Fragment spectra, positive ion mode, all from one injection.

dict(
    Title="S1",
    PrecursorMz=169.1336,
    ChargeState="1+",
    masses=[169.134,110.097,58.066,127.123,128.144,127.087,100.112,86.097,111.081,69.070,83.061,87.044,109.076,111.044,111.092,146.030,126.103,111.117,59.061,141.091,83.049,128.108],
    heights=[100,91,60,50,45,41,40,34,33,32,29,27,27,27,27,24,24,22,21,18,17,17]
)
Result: C9H17N2O+; most likely C9H16N2O as [M+H]+. No structure assigned. (p = 0.81). Observed at 9.7 min.
Peaks: 169.134 C9H17N2O+ precursor | 128.108 C7H14NO+ (C2H3N lost) | 127.123 C7H15N2+ (C2H2O lost) | 127.087 C6H11N2O+ (C3H6 lost) | 111.117 C8H15+ (CH2N2O lost) | 111.092 C6H11N2+ (C3H6O lost) | 111.081 C7H11O+ (C2H6N2 lost) | 110.097 C7H12N+ (C2H5NO lost) | 109.076 C6H9N2+ (C3H8O lost) | 100.112 C6H14N+ (C3H3NO lost) | 86.097 C5H12N+ (C4H5NO lost) | 83.061 C4H7N2+ (C5H10O lost) | 83.049 C5H7O+ (C4H10N2 lost) | 69.070 C5H9+ | 59.061 C2H7N2+ | 58.066 C3H8N+

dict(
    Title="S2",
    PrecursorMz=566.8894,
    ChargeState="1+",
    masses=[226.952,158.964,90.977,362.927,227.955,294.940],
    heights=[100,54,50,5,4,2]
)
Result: Reads as inorganic or metal-containing ion. (p = 0.80). Observed at 9.7 min.

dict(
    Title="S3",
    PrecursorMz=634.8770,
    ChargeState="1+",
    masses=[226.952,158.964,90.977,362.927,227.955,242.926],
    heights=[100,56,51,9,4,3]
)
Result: Reads as inorganic or metal-containing ion. (p = 0.80). Observed at 9.7 min.

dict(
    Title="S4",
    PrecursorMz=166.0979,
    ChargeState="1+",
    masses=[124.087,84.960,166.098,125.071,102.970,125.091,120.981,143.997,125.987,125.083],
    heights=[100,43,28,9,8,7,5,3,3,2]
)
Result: C8H12N3O+; most likely C8H11N3O as [M+H]+. No structure assigned. (p = 0.77). Observed at 9.7 min.
Peaks: 166.098 C8H12N3O+ precursor | 125.071 C6H9N2O+ (C2H3N lost) | 124.087 C6H10N3+ (C2H2O lost)

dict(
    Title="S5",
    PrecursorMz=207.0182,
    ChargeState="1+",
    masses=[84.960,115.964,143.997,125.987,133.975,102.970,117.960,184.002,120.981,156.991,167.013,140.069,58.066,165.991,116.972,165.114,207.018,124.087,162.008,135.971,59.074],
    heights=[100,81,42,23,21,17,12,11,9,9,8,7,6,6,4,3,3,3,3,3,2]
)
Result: Reads as inorganic or metal-containing ion. (p = 0.80). Observed at 9.7 min.

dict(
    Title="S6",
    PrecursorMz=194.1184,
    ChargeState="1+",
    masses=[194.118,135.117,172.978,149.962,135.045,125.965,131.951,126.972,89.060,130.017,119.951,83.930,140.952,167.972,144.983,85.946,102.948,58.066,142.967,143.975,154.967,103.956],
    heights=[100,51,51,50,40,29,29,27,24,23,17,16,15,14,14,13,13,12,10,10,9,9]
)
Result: Tentative composition C11H16NO2+. This scan alone may not settle the call. Some main peaks are unassigned, so the spectrum may be mixed. Observed at 9.7 min.

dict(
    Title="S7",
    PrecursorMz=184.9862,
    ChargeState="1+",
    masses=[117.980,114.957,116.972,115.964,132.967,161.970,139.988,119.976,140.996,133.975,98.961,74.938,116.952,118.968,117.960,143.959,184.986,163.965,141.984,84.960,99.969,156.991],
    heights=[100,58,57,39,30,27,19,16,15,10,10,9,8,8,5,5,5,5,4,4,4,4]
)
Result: Reads as inorganic or metal-containing ion. (p = 0.80). Observed at 9.7 min.

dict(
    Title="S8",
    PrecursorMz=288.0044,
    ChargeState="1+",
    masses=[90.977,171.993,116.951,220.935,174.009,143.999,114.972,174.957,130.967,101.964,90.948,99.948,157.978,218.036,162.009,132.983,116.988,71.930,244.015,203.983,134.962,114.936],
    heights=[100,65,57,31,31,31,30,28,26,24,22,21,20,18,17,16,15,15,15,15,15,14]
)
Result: Reads as inorganic or metal-containing ion. (p = 0.80). Observed at 9.7 min.

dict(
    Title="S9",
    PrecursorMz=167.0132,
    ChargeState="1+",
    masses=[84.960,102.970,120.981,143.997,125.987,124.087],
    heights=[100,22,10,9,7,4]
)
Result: Reads as inorganic or metal-containing ion. (p = 0.80). Observed at 9.7 min.

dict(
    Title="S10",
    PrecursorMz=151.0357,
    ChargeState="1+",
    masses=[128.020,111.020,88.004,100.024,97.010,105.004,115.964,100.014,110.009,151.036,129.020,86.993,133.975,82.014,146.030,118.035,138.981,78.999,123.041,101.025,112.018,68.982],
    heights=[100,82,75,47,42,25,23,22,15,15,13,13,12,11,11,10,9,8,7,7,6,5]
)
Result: Probably not a sample metabolite as such: magnesium adduct ion, MgC5H7N2O2+. This scan alone may not settle the call. (p = 0.77). Observed at 9.7 min.

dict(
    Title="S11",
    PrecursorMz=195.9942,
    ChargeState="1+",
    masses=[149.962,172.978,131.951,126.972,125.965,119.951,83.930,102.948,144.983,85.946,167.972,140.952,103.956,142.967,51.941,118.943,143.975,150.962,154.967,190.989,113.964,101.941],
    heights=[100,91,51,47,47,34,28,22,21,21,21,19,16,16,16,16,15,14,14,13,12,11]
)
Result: Reads as inorganic or metal-containing ion. (p = 0.80). Observed at 9.7 min.

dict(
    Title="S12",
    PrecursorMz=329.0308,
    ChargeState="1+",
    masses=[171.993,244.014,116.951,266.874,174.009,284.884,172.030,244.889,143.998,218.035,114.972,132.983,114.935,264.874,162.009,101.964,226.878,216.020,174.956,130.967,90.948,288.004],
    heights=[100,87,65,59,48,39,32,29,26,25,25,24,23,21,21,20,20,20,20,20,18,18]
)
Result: Reads as inorganic or metal-containing ion. (p = 0.80). Observed at 9.7 min.

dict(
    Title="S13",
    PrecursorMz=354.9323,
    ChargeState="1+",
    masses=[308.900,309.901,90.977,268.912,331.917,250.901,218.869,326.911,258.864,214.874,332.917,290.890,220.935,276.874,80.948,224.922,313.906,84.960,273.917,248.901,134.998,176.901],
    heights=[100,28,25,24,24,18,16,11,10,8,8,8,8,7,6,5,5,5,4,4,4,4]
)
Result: Reads as inorganic or metal-containing ion. (p = 0.80). Observed at 9.7 min.

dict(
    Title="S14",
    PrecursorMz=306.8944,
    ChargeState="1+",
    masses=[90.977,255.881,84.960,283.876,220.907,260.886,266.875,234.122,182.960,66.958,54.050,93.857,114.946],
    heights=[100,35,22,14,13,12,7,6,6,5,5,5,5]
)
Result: Reads as inorganic or metal-containing ion. (p = 0.80). Observed at 9.7 min.

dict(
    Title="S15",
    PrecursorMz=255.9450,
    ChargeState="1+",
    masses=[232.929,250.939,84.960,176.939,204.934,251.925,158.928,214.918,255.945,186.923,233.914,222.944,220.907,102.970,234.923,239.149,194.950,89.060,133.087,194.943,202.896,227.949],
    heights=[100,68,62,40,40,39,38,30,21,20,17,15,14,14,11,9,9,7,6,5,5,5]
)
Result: Reads as inorganic or metal-containing ion. (p = 0.80). Observed at 9.7 min.

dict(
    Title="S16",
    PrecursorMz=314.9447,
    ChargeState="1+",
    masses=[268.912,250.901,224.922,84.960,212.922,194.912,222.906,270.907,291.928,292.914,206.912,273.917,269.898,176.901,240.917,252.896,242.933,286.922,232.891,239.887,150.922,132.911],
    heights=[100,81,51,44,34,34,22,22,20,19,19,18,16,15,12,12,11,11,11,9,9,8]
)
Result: Reads as inorganic or metal-containing ion. (p = 0.80). Observed at 9.7 min.

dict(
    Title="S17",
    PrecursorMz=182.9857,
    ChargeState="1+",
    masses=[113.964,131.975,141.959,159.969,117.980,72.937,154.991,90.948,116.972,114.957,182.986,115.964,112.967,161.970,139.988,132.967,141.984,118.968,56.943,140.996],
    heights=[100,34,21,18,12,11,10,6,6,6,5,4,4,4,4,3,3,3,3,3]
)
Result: Reads as inorganic or metal-containing ion. (p = 0.80). Observed at 9.8 min.

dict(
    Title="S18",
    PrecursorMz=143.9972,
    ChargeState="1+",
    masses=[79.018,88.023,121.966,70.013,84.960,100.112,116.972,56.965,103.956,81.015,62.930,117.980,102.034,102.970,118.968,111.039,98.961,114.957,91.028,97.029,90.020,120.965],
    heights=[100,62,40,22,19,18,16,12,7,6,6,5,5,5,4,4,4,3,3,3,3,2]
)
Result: Fragments with one fitting formula: 79.018 C5H3O+. Observed at 9.8 min.

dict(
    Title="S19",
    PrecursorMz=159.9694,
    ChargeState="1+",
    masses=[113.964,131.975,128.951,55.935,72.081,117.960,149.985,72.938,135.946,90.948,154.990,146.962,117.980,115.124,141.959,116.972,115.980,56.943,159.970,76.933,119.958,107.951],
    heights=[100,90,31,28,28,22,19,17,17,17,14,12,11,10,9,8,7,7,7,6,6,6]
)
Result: Reads as inorganic or metal-containing ion. (p = 0.80). Observed at 9.8 min.

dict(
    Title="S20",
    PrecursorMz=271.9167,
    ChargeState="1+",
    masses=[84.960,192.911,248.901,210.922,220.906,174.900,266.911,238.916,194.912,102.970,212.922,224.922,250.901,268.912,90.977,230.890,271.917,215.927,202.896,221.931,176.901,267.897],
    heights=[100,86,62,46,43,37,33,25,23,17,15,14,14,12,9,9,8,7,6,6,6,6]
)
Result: Reads as inorganic or metal-containing ion. (p = 0.80). Observed at 9.8 min.

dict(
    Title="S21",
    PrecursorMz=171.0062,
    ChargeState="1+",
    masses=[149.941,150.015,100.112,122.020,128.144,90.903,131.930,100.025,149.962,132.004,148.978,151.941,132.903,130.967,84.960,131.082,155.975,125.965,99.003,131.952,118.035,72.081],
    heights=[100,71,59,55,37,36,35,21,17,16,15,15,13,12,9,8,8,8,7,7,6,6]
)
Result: Reads as inorganic or metal-containing ion. (p = 0.80). Observed at 9.8 min.

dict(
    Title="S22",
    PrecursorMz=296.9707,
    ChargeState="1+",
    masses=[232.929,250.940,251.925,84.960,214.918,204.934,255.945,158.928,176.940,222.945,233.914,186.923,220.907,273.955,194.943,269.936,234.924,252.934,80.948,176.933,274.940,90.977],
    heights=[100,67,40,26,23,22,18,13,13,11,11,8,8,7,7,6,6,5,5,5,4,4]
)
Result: Reads as inorganic or metal-containing ion. (p = 0.80). Observed at 9.8 min.

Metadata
Sample origin: Rattus norvegicus
Acquired on: Q Exactive
Run details: sex: male
Dataset: Nicotine Feeding Response Metabolomics
Keywords: nicotine, untargetted metabolomics
Repository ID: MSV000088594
